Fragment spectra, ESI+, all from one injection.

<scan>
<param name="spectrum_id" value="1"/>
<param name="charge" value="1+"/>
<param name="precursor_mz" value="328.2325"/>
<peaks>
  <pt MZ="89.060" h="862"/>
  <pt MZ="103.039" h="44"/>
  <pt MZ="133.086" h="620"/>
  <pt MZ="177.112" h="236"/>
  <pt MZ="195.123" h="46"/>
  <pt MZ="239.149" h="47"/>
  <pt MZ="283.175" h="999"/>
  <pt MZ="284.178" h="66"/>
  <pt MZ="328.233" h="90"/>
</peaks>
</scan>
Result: [M+NH4]+ of C14H30O7; best candidate, uncertain: CCOCCOCCOCCOCCOCCOCCO. Class: Organooxygen compounds. Estimated probability 0.63. RT = 0.9 min.
Ranked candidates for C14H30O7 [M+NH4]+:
- CCOCCOCCOCCOCCOCCOCCO (63%)
- something else (37%)
Fragment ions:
- 328.233: precursor
- 283.175: C12H27O7+ loss of C2H7N
- 239.149: C10H23O6+ loss of C4H11NO
- 195.123: C8H19O5+ loss of C6H15NO2
- 177.112: C8H17O4+ loss of C6H17NO3
- 133.086: C6H13O3+ loss of C8H21NO4
- 103.039: C4H7O3+
- 89.060: C4H9O2+

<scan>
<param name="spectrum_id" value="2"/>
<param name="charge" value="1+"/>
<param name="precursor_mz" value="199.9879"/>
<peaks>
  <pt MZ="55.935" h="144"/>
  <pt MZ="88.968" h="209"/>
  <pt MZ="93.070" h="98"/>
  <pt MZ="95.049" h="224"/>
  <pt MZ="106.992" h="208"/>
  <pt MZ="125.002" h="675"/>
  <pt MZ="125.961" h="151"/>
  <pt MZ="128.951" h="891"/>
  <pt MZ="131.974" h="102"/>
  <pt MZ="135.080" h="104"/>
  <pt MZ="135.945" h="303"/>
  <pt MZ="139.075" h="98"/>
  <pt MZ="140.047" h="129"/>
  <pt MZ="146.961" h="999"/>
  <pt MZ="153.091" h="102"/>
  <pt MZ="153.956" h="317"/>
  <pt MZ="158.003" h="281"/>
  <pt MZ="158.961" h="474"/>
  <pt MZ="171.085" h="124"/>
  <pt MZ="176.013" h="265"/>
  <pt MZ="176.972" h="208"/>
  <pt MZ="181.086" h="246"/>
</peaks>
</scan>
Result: Reads as iron adduct ion (FeC5H8N2O3+). Estimated probability 0.95. RT = 0.9 min

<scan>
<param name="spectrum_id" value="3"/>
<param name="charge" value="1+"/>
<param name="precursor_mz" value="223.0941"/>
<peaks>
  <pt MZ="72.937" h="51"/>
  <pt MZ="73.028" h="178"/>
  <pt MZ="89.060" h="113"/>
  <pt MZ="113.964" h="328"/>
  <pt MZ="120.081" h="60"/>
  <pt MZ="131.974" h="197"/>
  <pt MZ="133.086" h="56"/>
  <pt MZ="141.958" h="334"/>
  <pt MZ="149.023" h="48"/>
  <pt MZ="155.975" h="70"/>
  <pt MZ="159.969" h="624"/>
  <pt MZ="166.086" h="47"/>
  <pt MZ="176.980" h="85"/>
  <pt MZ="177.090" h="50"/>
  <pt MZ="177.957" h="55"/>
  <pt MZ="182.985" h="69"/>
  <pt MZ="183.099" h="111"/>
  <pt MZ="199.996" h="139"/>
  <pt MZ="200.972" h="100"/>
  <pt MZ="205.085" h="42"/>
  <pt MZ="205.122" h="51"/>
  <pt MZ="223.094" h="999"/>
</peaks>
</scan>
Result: Ion formula C10H16NaO4+; adduct and structure open. Another ion of the same compound would help confirm this. Much of the strong signal is not assigned to this ion. RT = 0.9 min

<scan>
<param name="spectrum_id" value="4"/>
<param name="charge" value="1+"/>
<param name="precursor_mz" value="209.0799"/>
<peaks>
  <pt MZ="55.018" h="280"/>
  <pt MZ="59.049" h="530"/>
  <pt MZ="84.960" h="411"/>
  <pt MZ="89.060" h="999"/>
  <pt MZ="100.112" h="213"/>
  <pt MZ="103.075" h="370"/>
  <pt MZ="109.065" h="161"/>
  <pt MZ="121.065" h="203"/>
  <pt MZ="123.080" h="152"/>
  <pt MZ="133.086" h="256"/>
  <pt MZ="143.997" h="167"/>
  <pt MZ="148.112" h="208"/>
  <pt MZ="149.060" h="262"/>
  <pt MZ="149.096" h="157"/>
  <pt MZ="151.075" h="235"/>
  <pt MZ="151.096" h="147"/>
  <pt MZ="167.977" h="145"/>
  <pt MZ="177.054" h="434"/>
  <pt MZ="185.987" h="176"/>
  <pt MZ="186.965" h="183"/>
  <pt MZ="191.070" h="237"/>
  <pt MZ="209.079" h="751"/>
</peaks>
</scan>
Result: Ion C11H13O4+, likely [M+H]+ of C11H12O4; structure open. Estimated probability 0.74. RT = 0.9 min.
Fragment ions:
- 209.079: precursor
- 191.070: C11H11O3+ loss of H2O
- 177.054: C10H9O3+ loss of CH4O
- 151.075: C9H11O2+ loss of C2H2O2
- 149.060: C9H9O2+ loss of C2H4O2
- 123.080: C8H11O+ loss of C3H2O3
- 121.065: C8H9O+ loss of C3H4O3
- 109.065: C7H9O+ loss of C4H4O3
- 89.060: C4H9O2+ loss of C7H4O2
- 59.049: C3H7O+ loss of C8H6O3
- 55.018: C3H3O+ loss of C8H10O3

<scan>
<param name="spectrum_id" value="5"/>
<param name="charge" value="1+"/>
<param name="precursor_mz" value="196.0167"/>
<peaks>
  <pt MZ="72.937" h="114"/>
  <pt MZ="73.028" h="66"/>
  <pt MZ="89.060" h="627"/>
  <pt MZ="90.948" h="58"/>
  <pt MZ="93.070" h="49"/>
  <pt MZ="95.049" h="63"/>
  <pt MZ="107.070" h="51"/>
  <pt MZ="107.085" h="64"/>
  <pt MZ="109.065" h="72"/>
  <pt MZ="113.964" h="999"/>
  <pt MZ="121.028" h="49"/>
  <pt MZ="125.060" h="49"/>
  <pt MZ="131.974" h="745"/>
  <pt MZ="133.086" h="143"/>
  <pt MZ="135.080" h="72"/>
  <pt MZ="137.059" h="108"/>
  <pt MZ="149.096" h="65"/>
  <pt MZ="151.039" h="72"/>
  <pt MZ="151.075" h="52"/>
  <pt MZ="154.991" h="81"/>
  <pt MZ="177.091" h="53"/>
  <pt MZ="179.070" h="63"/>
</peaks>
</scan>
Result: Reads as iron adduct ion (FeC6H10N3O+). Estimated probability 0.73. RT = 0.9 min

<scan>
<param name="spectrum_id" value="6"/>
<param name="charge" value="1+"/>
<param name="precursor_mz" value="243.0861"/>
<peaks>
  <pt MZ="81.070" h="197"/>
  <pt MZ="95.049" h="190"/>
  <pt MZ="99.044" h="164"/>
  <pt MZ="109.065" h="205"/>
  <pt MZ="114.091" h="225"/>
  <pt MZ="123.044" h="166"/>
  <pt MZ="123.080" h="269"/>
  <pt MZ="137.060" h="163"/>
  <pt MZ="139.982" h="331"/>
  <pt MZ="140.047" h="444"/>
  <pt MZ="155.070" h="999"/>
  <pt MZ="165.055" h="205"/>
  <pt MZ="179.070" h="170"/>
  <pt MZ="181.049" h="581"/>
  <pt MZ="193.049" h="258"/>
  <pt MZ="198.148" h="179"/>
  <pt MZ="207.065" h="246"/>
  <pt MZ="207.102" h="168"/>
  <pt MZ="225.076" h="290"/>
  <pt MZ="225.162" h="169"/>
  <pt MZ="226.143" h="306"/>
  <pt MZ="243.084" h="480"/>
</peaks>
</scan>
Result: [M+H]+ of C11H14O6; best candidate, uncertain: 2,3-dihydroxy-1-(4-hydroxy-3,5-dimethoxyphenyl)propan-1-one, COc1cc(C(=O)C(O)CO)cc(OC)c1O. Estimated probability 0.60. RT = 0.9 min.
Ranked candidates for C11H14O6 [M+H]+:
- 2,3-dihydroxy-1-(4-hydroxy-3,5-dimethoxyphenyl)propan-1-one, COc1cc(C(=O)C(O)CO)cc(OC)c1O (60%)
- methyl 2-hydroxy-2-(4-hydroxy-3,5-dimethoxyphenyl)acetate, COC(=O)C(O)c1cc(OC)c(O)c(OC)c1 (4%)
- something else (36%)
Fragment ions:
- 243.084: precursor
- 225.076: C11H13O5+ loss of H2O
- 207.065: C11H11O4+ loss of 2 H2O
- 193.049: C10H9O4+ loss of CH6O2
- 181.049: C9H9O4+ loss of C2H6O2
- 179.070: C10H11O3+ loss of CH2O2 + H2O
- 165.055: C9H9O3+ loss of C2H6O3
- 155.070: C8H11O3+ loss of C3H4O3
- 140.047: C7H8O3+•
- 137.060: C8H9O2+ loss of C3H6O4
- 123.080: C8H11O+ loss of C3H4O5
- 123.044: C7H7O2+ loss of C4H8O4
- 109.065: C7H9O+ loss of C4H6O5
- 99.044: C5H7O2+ loss of C6H8O4
- 95.049: C6H7O+ loss of C5H8O5
- 81.070: C6H9+ loss of C5H6O6

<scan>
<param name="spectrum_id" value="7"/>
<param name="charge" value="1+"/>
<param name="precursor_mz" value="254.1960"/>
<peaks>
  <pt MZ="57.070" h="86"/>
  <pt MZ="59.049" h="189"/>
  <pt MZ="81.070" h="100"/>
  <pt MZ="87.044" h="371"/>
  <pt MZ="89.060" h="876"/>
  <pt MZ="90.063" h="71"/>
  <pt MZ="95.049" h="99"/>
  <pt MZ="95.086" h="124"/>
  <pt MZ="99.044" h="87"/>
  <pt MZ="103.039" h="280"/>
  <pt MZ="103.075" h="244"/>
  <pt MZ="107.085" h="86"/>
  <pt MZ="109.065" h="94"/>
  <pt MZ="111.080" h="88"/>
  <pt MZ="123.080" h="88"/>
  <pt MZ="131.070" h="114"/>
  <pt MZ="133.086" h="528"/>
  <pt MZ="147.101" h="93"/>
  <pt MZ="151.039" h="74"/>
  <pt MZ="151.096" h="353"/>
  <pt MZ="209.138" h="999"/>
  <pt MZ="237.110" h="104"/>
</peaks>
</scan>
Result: Ion C11H28NO5+, likely [M+NH4]+ of C11H24O5; structure open. Class: Organooxygen compounds. Estimated probability 0.71. RT = 0.9 min.
Ranked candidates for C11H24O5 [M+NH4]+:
- 2-[2-[2-(1-ethoxypropan-2-yloxy)ethoxy]ethoxy]ethanol, CCOCC(C)OCCOCCOCCO (15%)
- CCOC(C)COCCOCCOCCO (in silico) (7%)
- something else (78%)
Fragment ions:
- 209.138: C9H21O5+ loss of C2H7N
- 151.096: C6H15O4+ loss of C5H13NO
- 133.086: C6H13O3+ loss of C5H15NO2
- 131.070: C6H11O3+ loss of C5H17NO2
- 123.080: C8H11O+ loss of C3H17NO4
- 111.080: C7H11O+ loss of C4H17NO4
- 109.065: C7H9O+ loss of C4H19NO4
- 107.085: C8H11+ loss of C3H17NO5
- 103.075: C5H11O2+ loss of C6H17NO3
- 103.039: C4H7O3+ loss of C7H21NO2
- 99.044: C5H7O2+ loss of C6H21NO3
- 95.086: C7H11+ loss of C4H17NO5
- 95.049: C6H7O+ loss of C5H21NO4
- 89.060: C4H9O2+ loss of C7H19NO3
- 87.044: C4H7O2+ loss of C7H21NO3
- 81.070: C6H9+ loss of C5H19NO5
- 59.049: C3H7O+ loss of C8H21NO4
- 57.070: C4H9+ loss of C7H19NO5

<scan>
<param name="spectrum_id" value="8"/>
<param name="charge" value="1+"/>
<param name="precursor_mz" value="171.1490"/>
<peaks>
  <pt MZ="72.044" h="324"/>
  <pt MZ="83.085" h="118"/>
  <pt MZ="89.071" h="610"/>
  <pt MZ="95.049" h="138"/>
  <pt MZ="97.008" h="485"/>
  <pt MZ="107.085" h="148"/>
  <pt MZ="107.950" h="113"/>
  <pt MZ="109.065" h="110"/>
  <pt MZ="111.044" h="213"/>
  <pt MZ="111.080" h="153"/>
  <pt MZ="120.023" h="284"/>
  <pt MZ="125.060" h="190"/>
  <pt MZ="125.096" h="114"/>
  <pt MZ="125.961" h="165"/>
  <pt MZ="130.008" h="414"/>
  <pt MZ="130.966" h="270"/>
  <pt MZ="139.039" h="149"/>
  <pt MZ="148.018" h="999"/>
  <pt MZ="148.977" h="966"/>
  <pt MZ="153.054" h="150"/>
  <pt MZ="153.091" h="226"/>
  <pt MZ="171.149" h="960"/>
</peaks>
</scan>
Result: Tentative composition C9H19N2O+. A better scan would help confirm this. Much of the strong signal is not assigned to this ion. RT = 1.0 min

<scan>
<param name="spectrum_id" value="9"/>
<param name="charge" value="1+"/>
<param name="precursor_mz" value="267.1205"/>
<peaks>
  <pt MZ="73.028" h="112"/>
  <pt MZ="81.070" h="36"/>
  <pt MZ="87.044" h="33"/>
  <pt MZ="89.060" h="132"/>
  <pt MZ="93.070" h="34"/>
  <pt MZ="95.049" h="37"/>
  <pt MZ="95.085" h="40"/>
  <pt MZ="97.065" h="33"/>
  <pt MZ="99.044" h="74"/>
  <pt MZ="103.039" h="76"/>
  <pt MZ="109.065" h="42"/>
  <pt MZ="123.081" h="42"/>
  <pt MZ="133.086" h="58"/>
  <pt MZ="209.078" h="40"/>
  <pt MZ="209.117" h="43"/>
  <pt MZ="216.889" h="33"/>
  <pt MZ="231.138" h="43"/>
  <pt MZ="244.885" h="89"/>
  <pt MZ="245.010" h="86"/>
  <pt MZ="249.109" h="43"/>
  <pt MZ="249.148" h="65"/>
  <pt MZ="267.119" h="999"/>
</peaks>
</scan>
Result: Ion C12H20NaO5+, likely [M+Na]+ of C12H20O5; structure open. A better scan would help confirm this. Estimated probability 0.74. RT = 1.0 min.
Fragment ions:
- 267.119: precursor
- 249.109: C12H18NaO4+ loss of H2O
- 209.117: C12H17O3+ loss of H3NaO2
- 209.078: C9H14NaO4+ loss of C3H6O
- 133.086: C6H13O3+ loss of C6H7NaO2
- 123.081: C8H11O+ loss of C4H9NaO4
- 109.065: C7H9O+ loss of C5H11NaO4
- 103.039: C4H7O3+ loss of C8H13NaO2
- 99.044: C5H7O2+ loss of C7H13NaO3
- 97.065: C6H9O+ loss of C6H11NaO4
- 95.085: C7H11+ loss of C5H9NaO5
- 95.049: C6H7O+ loss of C6H13NaO4
- 93.070: C7H9+ loss of C5H11NaO5
- 89.060: C4H9O2+ loss of C8H11NaO3
- 87.044: C4H7O2+ loss of C8H13NaO3
- 81.070: C6H9+ loss of C6H11NaO5
- 73.028: C3H5O2+ loss of C9H15NaO3

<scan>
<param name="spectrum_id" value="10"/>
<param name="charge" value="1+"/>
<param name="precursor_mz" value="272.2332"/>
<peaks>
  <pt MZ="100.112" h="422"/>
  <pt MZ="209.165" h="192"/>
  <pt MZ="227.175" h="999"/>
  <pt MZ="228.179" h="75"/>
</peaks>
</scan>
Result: Mass differences fit C2H7N to 227.175. Tentative formulas, best first: C14H30N3O2+ 0.73. The first would be C14H29N3O2 as [M+H]+. Under C14H30N3O2+: peaks explained: 227.175 C12H23N2O2+, 209.165 C12H21N2O+, 100.112 C6H14N+. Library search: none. RT = 1.0 min

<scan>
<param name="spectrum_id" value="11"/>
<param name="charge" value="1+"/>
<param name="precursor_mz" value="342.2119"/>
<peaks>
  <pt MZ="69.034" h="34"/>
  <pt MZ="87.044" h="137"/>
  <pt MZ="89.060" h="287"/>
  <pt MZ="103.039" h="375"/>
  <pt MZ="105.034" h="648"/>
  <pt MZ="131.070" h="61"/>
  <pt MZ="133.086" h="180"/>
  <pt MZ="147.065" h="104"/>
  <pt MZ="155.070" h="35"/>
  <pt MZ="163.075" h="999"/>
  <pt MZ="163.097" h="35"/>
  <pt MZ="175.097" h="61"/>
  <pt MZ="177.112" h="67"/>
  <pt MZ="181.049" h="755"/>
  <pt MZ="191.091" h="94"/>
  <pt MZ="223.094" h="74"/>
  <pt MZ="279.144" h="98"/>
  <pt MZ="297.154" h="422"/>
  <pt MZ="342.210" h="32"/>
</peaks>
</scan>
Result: Ion C14H32NO8+, likely [M+NH4]+ of C14H28O8; structure open. Estimated probability 0.87. RT = 1.0 min.
Ranked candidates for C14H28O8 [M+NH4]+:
- CCOC(=O)COCCOCCOCCOCCOCCO (12%)
- something else (88%)
Fragment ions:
- 342.210: precursor
- 297.154: C12H25O8+ loss of C2H7N
- 279.144: C12H23O7+ loss of C2H9NO
- 181.049: C9H9O4+ loss of C5H23NO4
- 177.112: C8H17O4+ loss of C6H15NO4
- 175.097: C8H15O4+ loss of C6H17NO4
- 163.075: C10H11O2+ loss of C4H21NO6
- 147.065: C6H11O4+ loss of C8H21NO4
- 133.086: C6H13O3+
- 131.070: C6H11O3+
- 105.034: C7H5O+
- 103.039: C4H7O3+
- 89.060: C4H9O2+
- 87.044: C4H7O2+

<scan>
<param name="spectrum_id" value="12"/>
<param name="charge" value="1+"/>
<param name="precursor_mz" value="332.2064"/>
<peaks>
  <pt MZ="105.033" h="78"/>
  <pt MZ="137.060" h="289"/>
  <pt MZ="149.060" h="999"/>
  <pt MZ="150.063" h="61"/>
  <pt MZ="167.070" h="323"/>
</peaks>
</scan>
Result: Ion C16H30NO6+, likely [M+NH4]+ of C16H26O6; structure open. A better scan would help confirm this. Estimated probability 0.72. RT = 1.0 min.
Fragment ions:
- 167.070: C9H11O3+ loss of C7H19NO3
- 149.060: C9H9O2+ loss of C7H21NO4
- 137.060: C8H9O2+ loss of C8H21NO4
- 105.033: C7H5O+

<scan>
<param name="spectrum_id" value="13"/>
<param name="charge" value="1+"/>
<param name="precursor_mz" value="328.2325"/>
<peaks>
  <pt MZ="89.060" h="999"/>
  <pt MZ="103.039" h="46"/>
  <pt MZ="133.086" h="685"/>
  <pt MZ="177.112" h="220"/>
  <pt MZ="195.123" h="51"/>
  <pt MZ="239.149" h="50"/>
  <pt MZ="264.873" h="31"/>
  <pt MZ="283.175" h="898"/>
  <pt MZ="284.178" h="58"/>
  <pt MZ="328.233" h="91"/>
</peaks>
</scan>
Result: [M+NH4]+ of C14H30O7; best candidate, uncertain: CCOCCOCCOCCOCCOCCOCCO. Class: Organooxygen compounds. Estimated probability 0.63. RT = 1.0 min.
Ranked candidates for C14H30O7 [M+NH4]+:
- CCOCCOCCOCCOCCOCCOCCO (63%)
- something else (37%)
Fragment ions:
- 328.233: precursor
- 283.175: C12H27O7+ loss of C2H7N
- 239.149: C10H23O6+ loss of C4H11NO
- 195.123: C8H19O5+ loss of C6H15NO2
- 177.112: C8H17O4+ loss of C6H17NO3
- 133.086: C6H13O3+ loss of C8H21NO4
- 103.039: C4H7O3+
- 89.060: C4H9O2+

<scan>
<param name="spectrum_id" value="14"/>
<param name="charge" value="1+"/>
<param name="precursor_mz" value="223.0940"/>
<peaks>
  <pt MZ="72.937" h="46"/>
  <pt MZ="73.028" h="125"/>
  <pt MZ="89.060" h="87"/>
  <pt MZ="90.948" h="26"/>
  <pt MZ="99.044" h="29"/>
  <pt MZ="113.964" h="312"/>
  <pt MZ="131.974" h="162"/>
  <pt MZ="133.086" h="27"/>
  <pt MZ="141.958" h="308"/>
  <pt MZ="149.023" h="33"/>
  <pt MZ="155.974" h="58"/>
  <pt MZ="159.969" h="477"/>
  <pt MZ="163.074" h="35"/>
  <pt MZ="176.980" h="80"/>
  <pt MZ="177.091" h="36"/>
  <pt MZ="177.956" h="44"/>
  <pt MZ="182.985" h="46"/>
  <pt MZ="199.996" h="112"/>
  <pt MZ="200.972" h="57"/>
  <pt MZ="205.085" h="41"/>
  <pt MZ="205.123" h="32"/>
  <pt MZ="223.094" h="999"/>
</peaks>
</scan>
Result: Tentative composition C10H16NaO4+. Another ion of the same compound would help confirm this. Much of the strong signal is not assigned to this ion. RT = 1.1 min

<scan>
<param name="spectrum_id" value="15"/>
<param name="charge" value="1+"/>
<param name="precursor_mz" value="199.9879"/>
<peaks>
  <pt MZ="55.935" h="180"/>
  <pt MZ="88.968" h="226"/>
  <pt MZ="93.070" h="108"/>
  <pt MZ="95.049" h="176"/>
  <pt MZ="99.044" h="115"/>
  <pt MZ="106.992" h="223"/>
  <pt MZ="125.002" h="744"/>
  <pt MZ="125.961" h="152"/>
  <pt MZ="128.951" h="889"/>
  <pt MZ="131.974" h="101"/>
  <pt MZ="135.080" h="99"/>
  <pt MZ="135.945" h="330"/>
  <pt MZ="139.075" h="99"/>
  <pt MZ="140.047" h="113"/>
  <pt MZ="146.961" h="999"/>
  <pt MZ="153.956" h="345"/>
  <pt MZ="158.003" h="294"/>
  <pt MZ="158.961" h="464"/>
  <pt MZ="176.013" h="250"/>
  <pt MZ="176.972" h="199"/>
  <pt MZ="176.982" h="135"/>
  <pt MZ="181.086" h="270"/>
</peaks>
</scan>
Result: Reads as iron adduct ion (FeC5H8N2O3+). Estimated probability 0.95. RT = 1.1 min

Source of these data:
Source given for the study: built environment
Acquired on: Q Exactive
Run details: material: cloth surface swab; surface location: floor_by_exit; setting: research building; extract: 50% ethanol; method: C18 positive ESI Q Exactive Plus
Title: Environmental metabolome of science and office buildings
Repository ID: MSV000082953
